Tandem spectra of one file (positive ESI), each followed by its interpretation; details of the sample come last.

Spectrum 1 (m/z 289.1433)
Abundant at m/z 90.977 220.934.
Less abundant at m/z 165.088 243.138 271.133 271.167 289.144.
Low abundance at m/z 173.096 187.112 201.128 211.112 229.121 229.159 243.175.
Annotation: Composition C17H21O4+; not identified further. Some main peaks are unassigned, so the spectrum may be mixed. RT = 1.8 min

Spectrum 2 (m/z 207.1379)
Abundant at m/z 80.948 91.055 [C7H7+] 105.070 [C8H9+] 119.086 [C9H11+ loss of C4H8O2] 133.101 [C10H13+ loss of C3H6O2] 147.081 [C10H11O+ loss of C3H8O] 147.117 [C11H15+ loss of C2H4O2] 149.096 [C10H13O+ loss of C3H6O] 161.096 [C11H13O+ loss of C2H6O] 161.132 [C12H17+ loss of CH2O2] 189.054 189.090 189.127 [C13H17O+ loss of H2O] 207.139 [precursor].
Annotation: Likely formula C13H18O2 ([M+H]+, ion C13H19O2+). Estimated probability 0.76. RT = 1.8 min.
Structure candidates for C13H18O2 [M+H]+, most likely first: 4-Oxo-b-ionone, CC(=O)C=CC1=C(C)C(=O)CCC1(C)C, p=7% | CC1=CCC2(O1)C(C)=CC(=O)CC2(C)C, p=6% | 3,5,5-trimethyl-4-[(E)-3-oxobut-1-enyl]cyclohex-3-en-1-one, CC(=O)C=CC1=C(C)CC(=O)CC1(C)C, p=5% | not listed, p=82%

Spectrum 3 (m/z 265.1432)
Abundant at m/z 107.086 [C8H11+] 119.086 [C9H11+] 145.101 [C11H13+] 159.117 [C12H15+] 173.133 [C13H17+ loss of C2H4O4] 187.112 [C13H15O+ loss of C2H6O3] 187.148 [C14H19+ loss of CH2O4] 201.128 [C14H17O+ loss of CH2O2 + H2O] 205.123 [C13H17O2+ loss of C2H4O2] 219.138 [C14H19O2+ loss of CH2O2] 229.122 [C15H17O2+ loss of 2 H2O] 233.117 [C14H17O3+ loss of CH4O] 247.132 265.145 [precursor].
Annotation: Composition C15H21O4+; not identified further. Estimated probability 1.00. RT = 1.9 min

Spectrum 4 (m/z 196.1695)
Abundant at m/z 138.128 [C9H16N+ loss of C3H6O] 196.170 [precursor].
Less abundant at m/z 121.101 [C9H13+ loss of C3H9NO].
Low abundance at m/z 87.045 91.055 93.070 113.964 117.055 136.076 154.086 164.071 178.086 178.122 178.159 [C12H20N+ loss of H2O].
Annotation: Best ion formula, uncertain: C12H22NO+. This spectrum alone may not be enough to confirm it. Estimated probability 0.69. RT = 2.2 min

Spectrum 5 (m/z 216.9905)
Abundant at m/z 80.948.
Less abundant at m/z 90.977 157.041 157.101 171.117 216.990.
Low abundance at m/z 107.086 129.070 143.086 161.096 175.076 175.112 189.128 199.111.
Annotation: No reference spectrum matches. Formula: undetermined. RT = 2.3 min

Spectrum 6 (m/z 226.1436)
Abundant at m/z 153.054 [C8H9O3+ loss of C4H11N] 209.117 [C12H17O3+ loss of NH3] 226.143 [precursor].
Less abundant at m/z 83.050 [C5H7O+] 84.960 111.045 [C6H7O2+] 125.060 [C7H9O2+] 126.091 [C7H12NO+] 143.997 162.007 166.123 [C10H16NO+ loss of C2H4O2] 168.102 [C9H14NO2+ loss of C3H6O] 169.086 [C9H13O3+ loss of C3H7N] 170.104.
Annotation: Likely formula C12H19NO3 ([M+H]+, ion C12H20NO3+). Estimated probability 0.82. RT = 2.4 min

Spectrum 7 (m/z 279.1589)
Abundant at m/z 80.948 219.057.
Less abundant at m/z 145.101 [C11H13+] 159.117 [C12H15+] 173.096 [C12H13O+] 173.132 [C13H17+] 201.127 [C14H17O+ loss of C2H6O3] 215.107 [C14H15O2+ loss of C2H8O2] 219.138 [C14H19O2+ loss of C2H4O2] 233.116 233.153 261.113 261.149 [C16H21O3+ loss of H2O] 279.160 [precursor].
Annotation: Likely formula C16H22O4 ([M+H]+, ion C16H23O4+). Estimated probability 0.93. RT = 2.5 min

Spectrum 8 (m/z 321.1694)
Abundant at m/z 303.138 321.172 [precursor].
Less abundant at m/z 93.070 [C7H9+] 97.065 [C6H9O+] 117.055 [C5H9O3+] 150.055 173.096 [C12H13O+] 187.112 [C13H15O+] 215.144 [C15H19O+] 243.139 [C16H19O2+ loss of C2H6O3] 257.154 [C17H21O2+ loss of CH2O2 + H2O] 261.149 [C16H21O3+ loss of C2H4O2] 275.165 [C17H23O3+ loss of CH2O2] 289.154.
Annotation: Best ion formula, uncertain: C18H25O5+. Estimated probability 0.87. RT = 2.6 min

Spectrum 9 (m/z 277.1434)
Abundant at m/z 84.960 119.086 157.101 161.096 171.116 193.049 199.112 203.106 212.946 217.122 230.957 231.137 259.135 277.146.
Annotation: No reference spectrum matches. Formula: undetermined. Small ions: 157.101 C12H13+, 119.086 C9H11+. RT = 2.6 min

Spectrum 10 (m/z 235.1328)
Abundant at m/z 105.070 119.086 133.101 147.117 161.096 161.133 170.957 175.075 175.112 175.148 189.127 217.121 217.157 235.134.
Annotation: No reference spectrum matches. Formula: undetermined. Mass differences fit CH2O2 to 189.127, C2H4O2 to 175.112, C2H2O3 to 161.133. Small ions: 161.133 C12H17+, 161.096 C11H13O+, 147.117 C11H15+, 133.101 C10H13+, 119.086 C9H11+, 105.070 C8H9+. RT = 2.7 min

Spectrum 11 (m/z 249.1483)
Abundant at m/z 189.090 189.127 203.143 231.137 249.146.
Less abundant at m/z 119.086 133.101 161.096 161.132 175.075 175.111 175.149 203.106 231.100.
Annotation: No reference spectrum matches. Formula: undetermined. Mass differences fit CH2O2 to 203.143, C2H6O to 203.106, C2H4O2 to 189.127, C2H2O3 to 175.149. Small ions: 161.132 C12H17+, 161.096 C11H13O+, 133.101 C10H13+, 119.086 C9H11+. RT = 2.8 min

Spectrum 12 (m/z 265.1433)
Abundant at m/z 119.086 [C9H11+] 131.085 [C10H11+] 145.101 [C11H13+] 159.116 [C12H15+] 173.096 [C12H13O+ loss of C3H8O3] 173.133 [C13H17+ loss of C2H4O4] 187.112 [C13H15O+ loss of C2H6O3] 201.128 [C14H17O+ loss of CH2O2 + H2O] 205.084 205.122 [C13H17O2+ loss of C2H4O2] 219.137 229.123 [C15H17O2+ loss of 2 H2O] 247.132 265.145 [precursor].
Annotation: Likely formula C15H20O4 ([M+H]+, ion C15H21O4+). Estimated probability 0.72. RT = 3.3 min.
Structure candidates, most likely first: CC(C(=O)O)=C1CCC2(C)CCC(=O)C(C)C2C1=O as [M+H]+, p=22% | artemisinin, CC1CCC2C(C)C(=O)OC3OC4(C)CCC1C32OO4 as [M+H-H2O]+, p=10% | not listed, p=68%

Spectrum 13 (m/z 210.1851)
Abundant at m/z 138.128 [C9H16N+ loss of C4H8O] 151.112 [C10H15O+ loss of C3H9N] 193.122 210.185 [precursor].
Less abundant at m/z 135.081.
Low abundance at m/z 86.956 107.086 [C8H11+] 109.065 121.101 [C9H13+ loss of C4H11NO] 124.076 [C7H10NO+ loss of C6H14] 150.091 164.107 178.086 192.102.
Annotation: Likely formula C13H23NO ([M+H]+, ion C13H24NO+). Estimated probability 0.82. RT = 3.7 min

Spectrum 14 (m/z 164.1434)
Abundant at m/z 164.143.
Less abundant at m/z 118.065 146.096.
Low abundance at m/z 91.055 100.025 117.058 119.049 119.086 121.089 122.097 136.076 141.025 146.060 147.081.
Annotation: Likely formula C11H17N ([M+H]+, ion C11H18N+). RT = 3.7 min

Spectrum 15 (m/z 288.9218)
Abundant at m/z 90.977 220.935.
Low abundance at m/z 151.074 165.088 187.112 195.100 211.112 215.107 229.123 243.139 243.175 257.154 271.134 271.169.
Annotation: Reads as inorganic or metal-containing ion. This scan alone may not settle the call. Estimated probability 0.78. RT = 3.8 min

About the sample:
Source given for the study: environmental samples
Acquired on: Q Exactive
Preparation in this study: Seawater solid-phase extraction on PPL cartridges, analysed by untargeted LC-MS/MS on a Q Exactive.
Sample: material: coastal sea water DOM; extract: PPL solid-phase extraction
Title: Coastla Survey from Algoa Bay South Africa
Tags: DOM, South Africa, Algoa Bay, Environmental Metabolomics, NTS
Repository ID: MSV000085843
